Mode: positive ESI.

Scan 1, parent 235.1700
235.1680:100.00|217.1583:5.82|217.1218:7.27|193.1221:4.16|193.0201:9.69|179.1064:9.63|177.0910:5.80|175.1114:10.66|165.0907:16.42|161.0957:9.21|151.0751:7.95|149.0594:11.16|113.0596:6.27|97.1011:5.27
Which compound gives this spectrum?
Fragments with one fitting formula: 113.0596 C6H9O2+, 97.1011 C7H13+. Observed at 821 s.

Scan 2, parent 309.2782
291.2294:33.91|233.2255:21.95 (C17H29+ (loss of C3H8O2))|155.1059:17.96 (C9H15O2+)|151.1479:30.38 (C11H19+)|149.1320:43.34 (C11H17+)|137.1322:27.97 (C10H17+)|135.1166:30.22 (C10H15+)|127.1114:17.96 (C8H15O+)|123.1165:59.62 (C9H15+)|121.1009:26.48 (C9H13+)|113.0594:24.20 (C6H9O2+)|109.1009:100.00 (C8H13+)|105.0332:34.76|95.0853:34.50 (C7H11+)
What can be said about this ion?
Likely formula C20H36O2 ([M+H]+, ion C20H37O2+). Observed at 824 s.

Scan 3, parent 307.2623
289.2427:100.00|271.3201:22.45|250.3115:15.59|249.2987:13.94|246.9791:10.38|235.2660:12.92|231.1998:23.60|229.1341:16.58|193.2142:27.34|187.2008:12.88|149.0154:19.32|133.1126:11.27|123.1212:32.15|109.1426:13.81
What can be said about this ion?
Ion formula C20H35O2+; adduct and structure open. A better scan would help confirm this. Much of the strong signal is not assigned to this ion. Observed at 829 s.

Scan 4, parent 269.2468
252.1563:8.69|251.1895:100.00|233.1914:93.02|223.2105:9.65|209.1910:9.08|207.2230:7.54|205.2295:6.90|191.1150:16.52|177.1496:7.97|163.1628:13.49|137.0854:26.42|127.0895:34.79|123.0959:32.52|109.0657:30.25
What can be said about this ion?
Ion formula C17H33O2+; adduct and structure open. A better scan would help confirm this. Much of the strong signal is not assigned to this ion. Observed at 832 s.

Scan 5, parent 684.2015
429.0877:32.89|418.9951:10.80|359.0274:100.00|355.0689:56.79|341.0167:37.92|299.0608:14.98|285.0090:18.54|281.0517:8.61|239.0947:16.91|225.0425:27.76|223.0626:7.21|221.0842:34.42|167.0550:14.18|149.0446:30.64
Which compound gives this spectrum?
Likely siloxane background ion. Observed at 833 s.

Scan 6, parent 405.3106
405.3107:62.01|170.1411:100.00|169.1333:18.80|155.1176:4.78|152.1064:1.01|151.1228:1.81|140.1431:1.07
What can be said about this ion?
Tentative formulas, best first: C24H41N2O3+ (score 0.56, explains 100%). The first would be C24H40N2O3 as [M+H]+. If C24H41N2O3+: fragment formulas: 169.1333 C9H17N2O+, 155.1176 C8H15N2O+. Observed at 835 s.

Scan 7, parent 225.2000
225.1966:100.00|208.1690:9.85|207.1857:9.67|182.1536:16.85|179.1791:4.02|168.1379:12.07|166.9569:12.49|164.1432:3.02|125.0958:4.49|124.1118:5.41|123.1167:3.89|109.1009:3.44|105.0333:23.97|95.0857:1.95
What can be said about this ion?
No annotation. Observed at 842 s.

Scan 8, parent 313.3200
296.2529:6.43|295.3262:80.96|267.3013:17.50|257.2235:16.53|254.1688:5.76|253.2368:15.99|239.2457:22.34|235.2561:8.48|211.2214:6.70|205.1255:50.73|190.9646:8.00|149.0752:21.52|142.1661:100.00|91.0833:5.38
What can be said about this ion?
Ion formula C19H41N2O+; adduct and structure open. A better scan would help confirm this. Much of the strong signal is not assigned to this ion. Observed at 846 s.

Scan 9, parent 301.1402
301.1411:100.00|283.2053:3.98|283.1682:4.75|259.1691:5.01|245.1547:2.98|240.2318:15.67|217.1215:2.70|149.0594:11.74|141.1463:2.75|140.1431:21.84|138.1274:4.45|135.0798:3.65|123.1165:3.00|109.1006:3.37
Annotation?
Tentative composition C16H22NaO4+. The call may need more than this one scan. Observed at 851 s.

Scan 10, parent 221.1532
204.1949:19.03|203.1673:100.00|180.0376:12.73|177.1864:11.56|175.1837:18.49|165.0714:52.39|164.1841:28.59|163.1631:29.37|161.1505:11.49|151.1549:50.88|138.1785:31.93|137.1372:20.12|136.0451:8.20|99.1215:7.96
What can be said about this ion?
Ion formula C14H21O2+; adduct and structure open. A better scan would help confirm this. Much of the strong signal is not assigned to this ion. Observed at 857 s.

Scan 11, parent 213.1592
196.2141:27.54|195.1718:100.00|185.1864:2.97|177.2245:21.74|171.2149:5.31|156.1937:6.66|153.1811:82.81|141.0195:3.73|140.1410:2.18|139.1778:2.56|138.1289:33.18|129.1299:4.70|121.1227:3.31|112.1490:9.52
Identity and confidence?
Ion formula C11H21N2O2+; adduct and structure open. A better scan would help confirm this. Much of the strong signal is not assigned to this ion. Observed at 866 s.

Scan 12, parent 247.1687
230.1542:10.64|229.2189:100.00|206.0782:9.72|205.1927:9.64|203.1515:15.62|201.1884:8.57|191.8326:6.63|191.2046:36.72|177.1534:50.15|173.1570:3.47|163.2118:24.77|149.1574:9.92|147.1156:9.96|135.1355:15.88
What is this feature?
Ion formula C16H23O2+; adduct and structure open. A better scan would help confirm this. Much of the strong signal is not assigned to this ion. Observed at 867 s.

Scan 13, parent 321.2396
321.2392:43.09 (precursor)|303.1745:3.39|275.1786:4.77|243.1372:7.35|233.1320:4.72|203.1064:4.97|201.0906:4.33|171.1166:4.30|157.1009:4.82|149.0591:4.51|139.0750:11.46 (C8H11O2+)|119.0853:100.00 (C9H11+)|105.0697:62.40 (C8H9+)|91.0542:5.42 (C7H7+)
Identity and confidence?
Tentative composition C18H34NaO3+. Observed at 869 s.

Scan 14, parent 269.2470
233.2262:38.84 (C17H29+ (loss of 2 H2O))|191.1790:48.20 (C14H23+ (loss of C3H10O2))|191.1064:23.26|163.1477:30.44|151.1478:23.33 (C11H19+)|149.1322:35.89|147.0801:23.12|137.1323:56.02 (C10H17+)|135.1166:26.02 (C10H15+)|127.1116:33.99 (C8H15O+)|123.1166:93.94 (C9H15+)|121.1011:23.01 (C9H13+)|109.1010:100.00 (C8H13+)|95.0854:33.19 (C7H11+)
Best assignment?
Likely formula C17H32O2 ([M+H]+, ion C17H33O2+). Observed at 889 s.

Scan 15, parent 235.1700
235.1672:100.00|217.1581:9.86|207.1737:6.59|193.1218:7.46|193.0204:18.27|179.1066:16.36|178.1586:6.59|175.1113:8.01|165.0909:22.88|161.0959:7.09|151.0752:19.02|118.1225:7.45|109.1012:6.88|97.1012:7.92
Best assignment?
Fragments with one fitting formula: 109.1012 C8H13+, 97.1012 C7H13+. Observed at 893 s.

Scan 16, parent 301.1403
301.1407:100.00 (precursor)|245.0780:1.54 (C12H14NaO4+ (loss of C4H8))|240.2318:1.19|187.1118:1.53 (C13H15O+)|149.0591:0.85 (C9H9O2+)|140.1429:0.74|104.0706:0.80
What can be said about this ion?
Tentative composition C16H22NaO4+. Observed at 905 s.

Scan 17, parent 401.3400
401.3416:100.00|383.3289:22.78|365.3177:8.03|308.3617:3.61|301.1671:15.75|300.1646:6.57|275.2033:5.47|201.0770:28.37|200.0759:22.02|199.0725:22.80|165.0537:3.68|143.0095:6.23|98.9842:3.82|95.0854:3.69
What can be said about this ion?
Likely formula C27H44O2 ([M+H]+, ion C27H45O2+). Observed at 909 s.

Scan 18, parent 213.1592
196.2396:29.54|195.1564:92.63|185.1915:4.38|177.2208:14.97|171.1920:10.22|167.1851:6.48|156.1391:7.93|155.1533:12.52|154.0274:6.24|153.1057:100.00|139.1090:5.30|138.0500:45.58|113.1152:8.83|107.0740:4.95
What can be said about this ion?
Tentative composition C11H21N2O2+. Much of the strong signal is not assigned to this ion. Observed at 928 s.

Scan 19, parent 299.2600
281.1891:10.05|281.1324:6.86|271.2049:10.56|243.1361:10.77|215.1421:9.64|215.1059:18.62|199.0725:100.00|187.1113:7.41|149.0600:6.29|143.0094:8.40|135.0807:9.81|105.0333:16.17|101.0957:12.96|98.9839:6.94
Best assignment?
No confident match or formula. Observed at 929 s.

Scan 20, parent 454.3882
437.3207:2.48|436.4129:47.31|418.4666:1.56|401.3496:11.90|384.1086:1.71|383.3316:100.00 (C27H43O+ (loss of H9NO3))|365.3371:14.49|255.2622:1.25
Which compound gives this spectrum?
Tentatively 5beta-cholestane-3alpha,7alpha,12alpha,26-tetrol, CC(CO)CCCC(C)C1CCC2C3C(O)CC4CC(O)CCC4(C)C3CC(O)C12C or a related isomer (C27H48O4, [M+NH4]+). Observed at 937 s.
Candidates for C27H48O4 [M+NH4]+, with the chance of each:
  5beta-cholestane-3alpha,7alpha,12alpha,26-tetrol, CC(CO)CCCC(C)C1CCC2C3C(O)CC4CC(O)CCC4(C)C3CC(O)C12C 0.17
  Cholestane-3,7,12,25-tetrol, CC(CCCC(C)(C)O)C1CCC2C3C(O)CC4CC(O)CCC4(C)C3CC(O)C12C 0.05
  something else 0.78

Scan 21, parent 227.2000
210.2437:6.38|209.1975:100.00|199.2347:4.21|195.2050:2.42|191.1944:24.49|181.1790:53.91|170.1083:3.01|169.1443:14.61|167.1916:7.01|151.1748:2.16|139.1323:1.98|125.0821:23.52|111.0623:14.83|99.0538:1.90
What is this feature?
Ion formula C14H27O2+; adduct and structure open. A better scan would help confirm this. Much of the strong signal is not assigned to this ion. Observed at 948 s.

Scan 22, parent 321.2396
321.2390:100.00 (precursor)|303.2317:2.10|156.1382:3.65|151.1486:2.45 (C11H19+)|149.1325:2.08 (C11H17+)|149.0592:2.95|137.1321:3.14 (C10H17+)|135.1163:2.35 (C10H15+)|125.0954:2.19 (C8H13O+)|123.1165:4.89 (C9H15+)|121.1010:3.46 (C9H13+)|119.0856:2.67 (C9H11+)|109.1009:5.83 (C8H13+)|95.0854:2.19 (C7H11+)
What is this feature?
Tentative composition C18H34NaO3+. The call may need more than this one scan. Observed at 964 s.

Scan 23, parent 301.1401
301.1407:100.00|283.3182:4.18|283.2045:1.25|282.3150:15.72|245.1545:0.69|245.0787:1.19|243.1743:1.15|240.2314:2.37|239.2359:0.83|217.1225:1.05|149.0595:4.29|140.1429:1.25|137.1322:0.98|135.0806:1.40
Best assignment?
Ion formula C16H22NaO4+; adduct and structure open. Another ion of the same compound would help confirm this. Observed at 968 s.

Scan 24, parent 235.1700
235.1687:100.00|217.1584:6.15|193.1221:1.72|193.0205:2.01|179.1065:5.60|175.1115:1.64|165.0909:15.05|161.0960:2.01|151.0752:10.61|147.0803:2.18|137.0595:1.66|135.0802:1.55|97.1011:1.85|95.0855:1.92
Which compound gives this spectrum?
Fragments with one fitting formula: 135.0802 C9H11O+, 97.1011 C7H13+, 95.0855 C7H11+. Observed at 978 s.

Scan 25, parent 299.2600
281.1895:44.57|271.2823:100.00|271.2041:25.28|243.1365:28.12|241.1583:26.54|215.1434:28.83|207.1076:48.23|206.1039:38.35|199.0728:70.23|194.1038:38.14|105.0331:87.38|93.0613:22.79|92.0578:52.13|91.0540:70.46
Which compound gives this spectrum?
Fragments with one fitting formula: 91.0540 C7H7+. Possible markers: 91.0540 (benzyl or tropylium). Observed at 986 s.

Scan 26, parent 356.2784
356.2760:17.57 (precursor)|320.2041:10.81|286.0085:24.65|227.1275:69.48 (C12H19O4+)|165.0907:87.65 (C10H13O2+)|147.0787:8.12|139.0762:9.85|133.0854:33.15|121.0646:100.00 (C8H9O+)|113.0582:6.59|109.1008:9.66 (C8H13+)|104.0785:14.43|103.0755:25.88 (C5H11O2+)|95.0855:13.33 (C7H11+)
Which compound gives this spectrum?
Tentatively CC(C)(C)CC(C)(C)c1ccc(OCCOCCOCCO)cc1 or a related isomer (C20H34O4, [M+NH4]+). Observed at 990 s.
Candidates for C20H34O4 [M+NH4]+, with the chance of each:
  CC(C)(C)CC(C)(C)c1ccc(OCCOCCOCCO)cc1 0.36
  CCCCCC(C)(C)c1ccc(OCCOCCOCCO)cc1 0.06
  something else 0.58

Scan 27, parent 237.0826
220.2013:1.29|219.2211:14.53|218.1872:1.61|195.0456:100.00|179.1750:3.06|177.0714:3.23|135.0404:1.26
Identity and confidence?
Probably not a sample metabolite as such: calcium adduct ion, CaC8H21O3S+. A better scan would help confirm this. Observed at 995 s.

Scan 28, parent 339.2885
339.2887:17.46 (precursor)|321.2783:75.68 (C21H37O2+ (loss of H2O))|303.2680:15.86 (C21H35O+ (loss of 2 H2O))|217.1219:100.00|191.1791:11.94 (C14H23+)|189.0907:18.97|163.1478:11.16 (C12H19+)|151.1479:26.78 (C11H19+)|149.1322:14.44 (C11H17+)|137.0959:8.50 (C9H13O+)|123.1166:21.44 (C9H15+)|121.1011:8.60 (C9H13+)|109.1011:38.28 (C8H13+)|95.0854:13.94 (C7H11+)
Annotation?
Ion formula C21H39O3+; adduct and structure open. Observed at 995 s.

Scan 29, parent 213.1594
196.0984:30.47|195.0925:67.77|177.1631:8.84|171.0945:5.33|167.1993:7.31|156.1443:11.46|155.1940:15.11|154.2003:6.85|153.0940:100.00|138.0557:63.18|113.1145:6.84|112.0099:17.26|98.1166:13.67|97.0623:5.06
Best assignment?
Ion formula C11H21N2O2+; adduct and structure open. A better scan would help confirm this. Much of the strong signal is not assigned to this ion. Observed at 1009 s.

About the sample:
Source: Homo sapiens
Mass spectrometer: LTQ Orbitrap Velos
Preparation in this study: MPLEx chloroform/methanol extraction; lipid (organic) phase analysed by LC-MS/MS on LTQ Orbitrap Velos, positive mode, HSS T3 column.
Extract: MPLEx chloroform/methanol, organic phase
Time: 0 h
Method: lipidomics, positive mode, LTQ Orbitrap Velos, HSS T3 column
Treatment: icMERS-CoV infection
Material: primary human airway epithelial cells
Project: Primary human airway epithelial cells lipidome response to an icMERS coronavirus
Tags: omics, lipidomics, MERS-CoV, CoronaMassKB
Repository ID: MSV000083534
